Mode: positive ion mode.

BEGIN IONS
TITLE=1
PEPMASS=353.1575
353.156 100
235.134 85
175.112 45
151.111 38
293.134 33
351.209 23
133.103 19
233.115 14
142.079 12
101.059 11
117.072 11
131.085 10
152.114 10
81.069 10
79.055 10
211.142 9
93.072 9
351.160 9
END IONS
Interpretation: Ion formula probably C16H26NaO7+. This scan alone may not settle the call. RT 3.1 min.
Peak formulas, by exact mass: 79.055: C6H7+; 81.069: C6H9+; 131.085: C10H11+; 142.079: C11H10+•; 151.111: C10H15O+; 175.112: C12H15O+; 233.115: C12H18NaO3+; 235.134: C14H19O3+; 353.156: C16H26NaO7+ precursor

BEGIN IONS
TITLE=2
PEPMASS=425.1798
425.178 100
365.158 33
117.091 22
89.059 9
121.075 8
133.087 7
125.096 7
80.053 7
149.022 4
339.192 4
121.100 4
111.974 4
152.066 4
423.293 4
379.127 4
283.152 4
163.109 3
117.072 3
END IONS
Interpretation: Neutral losses: C2H4O2 to 365.158. No formula scored well. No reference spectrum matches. RT 3.0 min.

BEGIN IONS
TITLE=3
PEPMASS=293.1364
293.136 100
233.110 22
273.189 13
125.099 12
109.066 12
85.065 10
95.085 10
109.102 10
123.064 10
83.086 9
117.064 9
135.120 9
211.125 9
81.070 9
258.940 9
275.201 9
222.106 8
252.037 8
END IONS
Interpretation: Small ions: 109.102 C8H13+, 109.066 C7H9O+, 83.086 C6H11+, 81.070 C6H9+. No formula scored well. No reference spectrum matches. RT 3.1 min.

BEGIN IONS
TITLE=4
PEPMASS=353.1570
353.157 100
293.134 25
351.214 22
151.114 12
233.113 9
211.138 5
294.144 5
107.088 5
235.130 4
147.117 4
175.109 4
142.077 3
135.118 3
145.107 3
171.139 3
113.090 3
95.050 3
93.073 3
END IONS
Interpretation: Ion formula probably C16H26NaO7+. This scan alone may not settle the call. RT 3.0 min.

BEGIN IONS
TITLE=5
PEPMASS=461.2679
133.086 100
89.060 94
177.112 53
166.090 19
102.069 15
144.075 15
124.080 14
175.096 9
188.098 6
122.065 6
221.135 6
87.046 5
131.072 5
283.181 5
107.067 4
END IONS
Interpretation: Small ions: 89.060 C4H9O2+. Often a marker: 89.060 (polyethylene glycol unit); isomers are possible. Tentative formulas, best first: C22H41N2O6S+, score 0.09. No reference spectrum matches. RT 2.7 min.

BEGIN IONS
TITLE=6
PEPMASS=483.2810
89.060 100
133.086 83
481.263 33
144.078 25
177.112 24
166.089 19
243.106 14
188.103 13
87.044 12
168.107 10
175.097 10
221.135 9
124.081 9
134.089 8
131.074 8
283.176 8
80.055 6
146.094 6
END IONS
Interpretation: Small ions: 89.060 C4H9O2+, 87.044 C4H7O2+. Often a marker: 89.060 (polyethylene glycol unit); isomers are possible. No formula scored well. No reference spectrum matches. RT 2.8 min.

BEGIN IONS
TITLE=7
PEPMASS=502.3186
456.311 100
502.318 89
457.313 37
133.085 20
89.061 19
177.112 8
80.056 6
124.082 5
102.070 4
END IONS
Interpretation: C29H44NO6+; most likely C29H43NO6 as [M+H]+. No structure assigned. RT 2.9 min.
Peak formulas, by exact mass: 456.311: C28H42NO4+; 502.318: C29H44NO6+ precursor

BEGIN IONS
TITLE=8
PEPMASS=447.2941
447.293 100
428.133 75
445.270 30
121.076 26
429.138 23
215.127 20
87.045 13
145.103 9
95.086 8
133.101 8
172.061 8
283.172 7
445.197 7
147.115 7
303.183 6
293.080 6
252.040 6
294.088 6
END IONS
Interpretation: Ion formula probably C21H44NaO8+. This ion alone may not settle the call. RT 3.0 min.

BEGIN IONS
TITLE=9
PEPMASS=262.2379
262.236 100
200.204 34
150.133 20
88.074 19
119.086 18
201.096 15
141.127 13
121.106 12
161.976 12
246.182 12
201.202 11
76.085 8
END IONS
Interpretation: Ion formula probably C14H32NO3+. RT 2.9 min.

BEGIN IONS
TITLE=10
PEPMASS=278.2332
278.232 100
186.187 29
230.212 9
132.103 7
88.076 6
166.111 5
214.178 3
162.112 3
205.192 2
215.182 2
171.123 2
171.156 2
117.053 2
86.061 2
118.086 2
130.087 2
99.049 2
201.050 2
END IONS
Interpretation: Ion formula probably C14H32NO4+. RT 2.9 min.
Peak formulas, by exact mass: 86.061: C4H8NO+; 88.076: C4H10NO+; 118.086: C5H12NO2+; 130.087: C6H12NO2+; 132.103: C6H14NO2+; 162.112: C7H16NO3+; 186.187: C11H24NO+; 230.212: C13H28NO2+; 278.232: C14H32NO4+ precursor

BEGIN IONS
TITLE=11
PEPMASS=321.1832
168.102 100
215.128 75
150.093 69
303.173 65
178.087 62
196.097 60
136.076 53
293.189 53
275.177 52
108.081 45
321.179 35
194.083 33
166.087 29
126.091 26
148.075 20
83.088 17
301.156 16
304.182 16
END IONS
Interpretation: C17H25N2O4+; most likely C17H24N2O4 as [M+H]+. No structure assigned. RT 2.8 min.
Peak formulas, by exact mass: 108.081: C7H10N+; 126.091: C7H12NO+; 136.076: C8H10NO+; 150.093: C9H12NO+; 166.087: C9H12NO2+; 168.102: C9H14NO2+; 178.087: C10H12NO2+; 196.097: C10H14NO3+; 215.128: C11H19O4+; 275.177: C16H23N2O2+; 303.173: C17H23N2O3+; 321.179: C17H25N2O4+ precursor

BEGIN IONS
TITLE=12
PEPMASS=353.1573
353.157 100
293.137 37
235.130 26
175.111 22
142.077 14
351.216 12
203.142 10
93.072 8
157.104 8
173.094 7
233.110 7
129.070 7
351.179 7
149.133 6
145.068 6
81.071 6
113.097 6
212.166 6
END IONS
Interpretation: Ion formula probably C16H26NaO7+. RT 3.1 min.
Peak formulas, by exact mass: 81.071: C6H9+; 113.097: C7H13O+; 129.070: C10H9+; 149.133: C11H17+; 173.094: C10H14NaO+; 175.111: C12H15O+; 235.130: C12H20NaO3+; 293.137: C14H22NaO5+; 353.157: C16H26NaO7+ precursor

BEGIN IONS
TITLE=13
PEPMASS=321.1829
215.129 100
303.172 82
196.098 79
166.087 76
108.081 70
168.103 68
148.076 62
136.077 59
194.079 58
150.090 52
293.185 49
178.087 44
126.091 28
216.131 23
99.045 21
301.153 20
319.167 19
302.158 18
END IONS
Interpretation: C17H25N2O4+; most likely C17H24N2O4 as [M+H]+. No structure assigned. RT 2.8 min.
Peak formulas, by exact mass: 99.045: C5H7O2+; 108.081: C7H10N+; 126.091: C7H12NO+; 148.076: C9H10NO+; 166.087: C9H12NO2+; 168.103: C9H14NO2+; 178.087: C10H12NO2+; 196.098: C10H14NO3+; 215.129: C11H19O4+; 293.185: C16H25N2O3+; 303.172: C17H23N2O3+

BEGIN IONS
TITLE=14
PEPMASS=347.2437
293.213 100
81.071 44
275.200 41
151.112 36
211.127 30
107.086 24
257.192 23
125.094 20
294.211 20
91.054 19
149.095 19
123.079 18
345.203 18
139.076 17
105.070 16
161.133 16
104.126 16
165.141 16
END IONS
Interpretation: Ion formula probably C18H35O6+. This scan alone may not settle the call. RT 3.0 min.
Peak formulas, by exact mass: 81.071: C6H9+; 91.054: C7H7+; 105.070: C8H9+; 107.086: C8H11+; 139.076: C8H11O2+; 151.112: C10H15O+; 161.133: C12H17+; 257.192: C18H25O+; 275.200: C18H27O2+; 293.213: C18H29O3+
Structure candidates for C18H34O6 [M+H]+, most likely first: Phloionic acid, O=C(O)CCCCCCCC(O)C(O)CCCCCCCC(=O)O: 0.21; CCCCCC(O)C(O)C1OC1C(O)CCCCCCCC(=O)O: 0.03; not listed: 0.76

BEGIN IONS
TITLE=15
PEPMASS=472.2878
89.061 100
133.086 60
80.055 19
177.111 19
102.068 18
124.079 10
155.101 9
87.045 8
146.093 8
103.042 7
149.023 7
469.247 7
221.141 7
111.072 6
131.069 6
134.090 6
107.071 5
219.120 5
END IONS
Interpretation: Small ions: 89.061 C4H9O2+, 87.045 C4H7O2+. Often a marker: 89.061 (polyethylene glycol unit); isomers are possible. No formula scored well. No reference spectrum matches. RT 2.7 min.

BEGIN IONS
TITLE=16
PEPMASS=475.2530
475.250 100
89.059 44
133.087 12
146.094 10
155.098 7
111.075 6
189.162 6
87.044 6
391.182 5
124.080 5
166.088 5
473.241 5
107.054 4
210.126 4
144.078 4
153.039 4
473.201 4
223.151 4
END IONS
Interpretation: Small ions: 89.059 C4H9O2+, 87.044 C4H7O2+. Often a marker: 89.059 (polyethylene glycol unit); isomers are possible. No formula scored well. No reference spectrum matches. RT 2.9 min.

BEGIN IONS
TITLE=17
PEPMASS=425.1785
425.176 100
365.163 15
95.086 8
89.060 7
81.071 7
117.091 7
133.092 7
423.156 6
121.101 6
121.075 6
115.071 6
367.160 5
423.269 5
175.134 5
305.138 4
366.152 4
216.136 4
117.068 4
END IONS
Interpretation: Small ions: 121.101 C9H13+, 95.086 C7H11+, 89.060 C4H9O2+, 81.071 C6H9+. Often a marker: 89.060 (polyethylene glycol unit); isomers are possible. No formula scored well. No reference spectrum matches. RT 3.0 min.

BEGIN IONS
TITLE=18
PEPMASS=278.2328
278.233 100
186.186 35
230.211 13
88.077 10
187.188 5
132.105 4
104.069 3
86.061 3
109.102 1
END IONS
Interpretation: C14H32NO4+; most likely C14H31NO4 as [M+H]+. No structure assigned. RT 2.9 min.
Peak formulas, by exact mass: 86.061: C4H8NO+; 88.077: C4H10NO+; 109.102: C8H13+; 186.186: C11H24NO+; 230.211: C13H28NO2+; 278.233: C14H32NO4+ precursor
Structure candidates for C14H31NO4 [M+H]+, most likely first: 3-[2,3-dihydroxypropyl(octyl)amino]propane-1,2-diol, CCCCCCCCN(CC(O)CO)CC(O)CO: 0.22; CCCCCCCC[N+]([O-])(CCO)CCOCCO (in silico): 0.14; not listed: 0.64

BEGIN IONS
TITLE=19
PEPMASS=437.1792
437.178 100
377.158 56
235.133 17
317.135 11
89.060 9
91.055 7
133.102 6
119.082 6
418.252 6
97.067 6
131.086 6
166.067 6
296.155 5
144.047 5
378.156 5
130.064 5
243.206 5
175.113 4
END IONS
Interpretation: Ion formula probably C20H30NaO9+. RT 3.0 min.
Peak formulas, by exact mass: 89.060: C4H9O2+; 91.055: C7H7+; 131.086: C10H11+; 133.102: C10H13+; 175.113: C12H15O+; 317.135: C16H22NaO5+; 377.158: C18H26NaO7+; 437.178: C20H30NaO9+ precursor

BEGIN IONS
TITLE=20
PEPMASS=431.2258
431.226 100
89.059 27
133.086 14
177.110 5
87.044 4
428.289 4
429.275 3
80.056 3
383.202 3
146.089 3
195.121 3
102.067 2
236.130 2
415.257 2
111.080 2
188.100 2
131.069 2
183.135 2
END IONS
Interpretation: Small ions: 89.059 C4H9O2+, 87.044 C4H7O2+. Often a marker: 89.059 (polyethylene glycol unit); isomers are possible. No formula scored well. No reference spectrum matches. RT 2.9 min.

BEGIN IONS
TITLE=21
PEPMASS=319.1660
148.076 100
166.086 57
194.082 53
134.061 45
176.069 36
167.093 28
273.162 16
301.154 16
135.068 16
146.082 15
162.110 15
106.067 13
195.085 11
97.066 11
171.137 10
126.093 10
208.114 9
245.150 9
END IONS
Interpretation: Ion formula probably C17H23N2O4+. RT 2.8 min.
Peak formulas, by exact mass: 97.066: C6H9O+; 126.093: C7H12NO+; 134.061: C8H8NO+; 135.068: C8H9NO+•; 146.082: C6H12NO3+; 148.076: C9H10NO+; 166.086: C9H12NO2+; 194.082: C10H12NO3+; 208.114: C15H14N+; 273.162: C16H21N2O2+; 301.154: C17H21N2O3+

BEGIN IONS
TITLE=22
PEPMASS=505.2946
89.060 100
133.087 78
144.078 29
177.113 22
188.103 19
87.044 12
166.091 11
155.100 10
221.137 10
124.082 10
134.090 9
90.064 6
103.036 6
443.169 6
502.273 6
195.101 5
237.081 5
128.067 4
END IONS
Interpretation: Small ions: 133.087 C6H13O3+, 89.060 C4H9O2+, 87.044 C4H7O2+. Often a marker: 133.087 (polyethylene glycol unit), 89.060 (polyethylene glycol unit); isomers are possible. No formula scored well. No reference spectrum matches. RT 2.8 min.

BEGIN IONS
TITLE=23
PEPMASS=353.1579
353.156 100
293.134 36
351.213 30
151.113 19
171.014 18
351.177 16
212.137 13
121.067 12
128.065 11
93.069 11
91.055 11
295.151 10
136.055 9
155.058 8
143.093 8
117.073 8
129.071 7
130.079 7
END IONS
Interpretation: Ion formula probably C16H26NaO7+. RT 3.0 min.

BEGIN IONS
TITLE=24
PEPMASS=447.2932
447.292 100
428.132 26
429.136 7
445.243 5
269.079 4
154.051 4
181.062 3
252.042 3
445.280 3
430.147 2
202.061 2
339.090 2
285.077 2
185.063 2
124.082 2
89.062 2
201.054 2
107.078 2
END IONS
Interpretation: Ion formula probably C21H44NaO8+. This ion alone may not settle the call. RT 3.0 min.

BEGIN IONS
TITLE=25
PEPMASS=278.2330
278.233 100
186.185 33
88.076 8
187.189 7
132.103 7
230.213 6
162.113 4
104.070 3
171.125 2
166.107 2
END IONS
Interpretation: C14H32NO4+; most likely C14H31NO4 as [M+H]+. No structure assigned. RT 2.9 min.
Peak formulas, by exact mass: 88.076: C4H10NO+; 104.070: C4H10NO2+; 132.103: C6H14NO2+; 162.113: C7H16NO3+; 166.107: C6H16NO4+; 186.185: C11H24NO+; 230.213: C13H28NO2+; 278.233: C14H32NO4+ precursor
Structure candidates for C14H31NO4 [M+H]+, most likely first: 3-[2,3-dihydroxypropyl(octyl)amino]propane-1,2-diol, CCCCCCCCN(CC(O)CO)CC(O)CO: 0.22; CCCCCCCC[N+]([O-])(CCO)CCOCCO (in silico): 0.14; not listed: 0.64

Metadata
Source: Homo sapiens
Mass spectrometer: maXis
Preparation in this study: Fecal extracts analysed by untargeted LC-MS/MS on a Bruker maXis qTOF mass spectrometer.
Sample: material: feces; method: maXis qTOF LC-MS/MS; plant types per week: fewer than 5
Data set: Feature-Based Molecular Networking Workshop - American Gut subset with metadata for plant consumption
